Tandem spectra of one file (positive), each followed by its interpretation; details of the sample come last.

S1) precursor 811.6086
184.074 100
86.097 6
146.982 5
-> Tentatively the lipid PC 38:4 (C46H84NO8P, [M+H]+). What was isolated is the M+1 isotope of that ion. The spectrum may be mixed. tR 13.7 min. Collision energy 27.5.

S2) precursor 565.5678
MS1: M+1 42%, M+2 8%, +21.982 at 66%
282.280 100 C18H36NO+
310.311 100 C20H40NO+
299.306 34 C18H39N2O+
281.296 32 C18H37N2+
327.338 32 C20H43N2O+
309.327 30 C20H41N2+
565.566 3 C36H73N2O2+ precursor
-> [M+H]+ of C36H72N2O2; probably N-[2-(hexadecanoylamino)ethyl]octadecanamide, CCCCCCCCCCCCCCCCCC(=O)NCCNC(=O)CCCCCCCCCCCCCCC or a near isomer. Likely class: Fatty Acyls. tR 13.7 min. Collision energy 27.5.
Candidates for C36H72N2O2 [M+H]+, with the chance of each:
  N-[2-(hexadecanoylamino)ethyl]octadecanamide, CCCCCCCCCCCCCCCCCC(=O)NCCNC(=O)CCCCCCCCCCCCCCC (0.73)
  not listed (0.27)

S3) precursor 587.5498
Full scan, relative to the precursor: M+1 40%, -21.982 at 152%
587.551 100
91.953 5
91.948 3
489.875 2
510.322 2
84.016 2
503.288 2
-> Composition C36H72N2NaO2+; not identified further. Another ion of the same compound would help confirm this. tR 13.7 min. Collision energy 27.5.

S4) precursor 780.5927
184.074 100 C5H15NO4P+
85.101 20 C6H13+
57.070 19 C4H9+
71.086 16 C5H11+
91.953 15
146.982 12
86.097 9 C5H12N+
597.484 7 C32H70O7P+
575.504 6 C37H67O4+
57.034 5 C3H5O+
306.927 5
244.197 5
493.462 4 C32H61O3+
227.200 4
154.056 4
85.944 4
-> C45H83NO7P+; most likely C45H82NO7P as [M+H]+. No structure assigned. Likely class: Glycerophospholipids. This scan alone may not settle the call. The spectrum may be mixed. tR 13.7 min. Collision energy 27.5.

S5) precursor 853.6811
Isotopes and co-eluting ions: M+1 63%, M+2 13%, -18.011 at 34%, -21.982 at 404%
670.614 100
184.074 92
86.097 39 C5H12N+
91.953 26
794.597 26
146.982 24 C2H5NaO4P+
847.479 10
410.209 9
397.163 9
571.554 9 C36H72N2NaO+
323.067 9
133.938 9
127.144 9
638.983 8
372.374 8
119.865 8
184.916 8
126.901 7
-> Ion formula probably C47H95N2NaO7P+. Another ion of the same compound would help confirm this. tR 13.8 min. Collision energy 27.5.

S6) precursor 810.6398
184.074 100 C5H15NO4P+
146.982 23
627.531 11
86.097 11 C5H12N+
605.552 4
-> Ion formula probably C47H89NO7P+. The spectrum may be mixed. tR 13.7 min. Collision energy 27.5.

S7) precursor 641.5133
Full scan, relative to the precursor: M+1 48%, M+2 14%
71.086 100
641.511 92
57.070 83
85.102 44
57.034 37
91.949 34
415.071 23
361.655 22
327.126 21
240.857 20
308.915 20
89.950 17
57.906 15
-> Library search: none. Candidate ion formulas, none certain: C41H69O5+, score 0.31. Small ions: 85.102 C6H13+, 71.086 C5H11+, 57.070 C4H9+, 57.034 C3H5O+. tR 13.6 min. Collision energy 27.5.

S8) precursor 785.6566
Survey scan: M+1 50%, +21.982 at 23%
184.074 100 C5H15NO4P+
86.097 5 C5H12N+
-> C45H90N2O6P+; most likely C45H89N2O6P as [M+H]+. No structure assigned. tR 13.6 min. Collision energy 27.5.

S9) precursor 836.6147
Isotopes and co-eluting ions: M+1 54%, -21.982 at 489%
146.982 100 C2H5NaO4P+
653.549 53
86.097 31 C5H12N+
184.074 19
631.569 16
777.541 9 C43H79NaO8P+
836.614 5 C46H88NNaO8P+ precursor
91.953 5
81.070 4 C6H9+
465.239 4
95.086 3
-> Ion formula probably C46H88NNaO8P+. Likely class: Glycerophospholipids. tR 13.8 min. Collision energy 27.5.

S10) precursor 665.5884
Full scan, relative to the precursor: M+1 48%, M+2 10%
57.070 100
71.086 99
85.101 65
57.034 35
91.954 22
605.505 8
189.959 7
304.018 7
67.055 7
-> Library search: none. Candidate ion formulas, none certain: C45H77O3+, score 0.71. Top candidate: [M+H]+ of C45H76O3. If C45H77O3+: fragment formulas: 85.101 C6H13+, 71.086 C5H11+, 67.055 C5H7+, 57.070 C4H9+, 57.034 C3H5O+. tR 13.7 min. Collision energy 27.5.

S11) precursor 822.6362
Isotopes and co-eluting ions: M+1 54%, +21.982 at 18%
184.074 100 C5H15NO4P+
639.596 13
86.097 9 C5H12N+
91.954 5
146.982 5
822.639 5 C48H89NO7P+ precursor
-> Likely the lipid PC O-40:5 (C48H88NO7P, [M+H]+). tR 13.7 min. Collision energy 27.5.

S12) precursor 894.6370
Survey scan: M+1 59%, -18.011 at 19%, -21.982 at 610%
146.983 100 C2H5NaO4P+
91.954 59
653.550 40
835.559 37 C49H81NaO7P+
86.097 30 C5H12N+
777.541 25
623.111 25
711.566 20
836.611 20
229.009 19
220.029 18
877.524 18
132.072 17
103.028 15
75.897 15
-> Tentatively the lipid PC O-44:8 (C52H90NO7P, [M+Na]+). Another ion of the same compound would help confirm this. tR 13.6 min. Collision energy 27.5.

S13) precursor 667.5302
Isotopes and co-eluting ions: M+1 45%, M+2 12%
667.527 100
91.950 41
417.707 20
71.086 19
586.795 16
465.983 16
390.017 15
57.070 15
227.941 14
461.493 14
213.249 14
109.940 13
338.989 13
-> Reads as inorganic or metal-containing ion. tR 13.7 min. Collision energy 27.5.

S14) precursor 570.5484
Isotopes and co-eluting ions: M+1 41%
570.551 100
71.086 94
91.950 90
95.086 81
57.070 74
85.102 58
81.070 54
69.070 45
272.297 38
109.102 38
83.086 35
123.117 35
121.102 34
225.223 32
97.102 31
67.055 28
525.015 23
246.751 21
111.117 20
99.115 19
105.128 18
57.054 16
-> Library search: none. No confident formula. Small ions: 123.117 C9H15+, 121.102 C9H13+, 111.117 C8H15+, 109.102 C8H13+, 97.102 C7H13+, 95.086 C7H11+, 85.102 C6H13+, 83.086 C6H11+, 81.070 C6H9+, 71.086 C5H11+, 69.070 C5H9+, 67.055 C5H7+, 57.070 C4H9+. tR 13.7 min. Collision energy 27.5.

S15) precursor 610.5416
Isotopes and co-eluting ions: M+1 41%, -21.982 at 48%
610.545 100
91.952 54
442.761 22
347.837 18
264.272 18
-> Reads as inorganic or metal-containing ion. tR 13.6 min. Collision energy 27.5.

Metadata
Organism or sample type: Mus musculus
MS platform: Thermo Q Exactive Orbitrap
This injection: treatment: vehicle; material: blood plasma; medium: control diet; chromatography: Reversed phase; Thermo Acclaim C30 (150 x 2.1mm,3um); diet: ctrl; sample source: Plasma
Project: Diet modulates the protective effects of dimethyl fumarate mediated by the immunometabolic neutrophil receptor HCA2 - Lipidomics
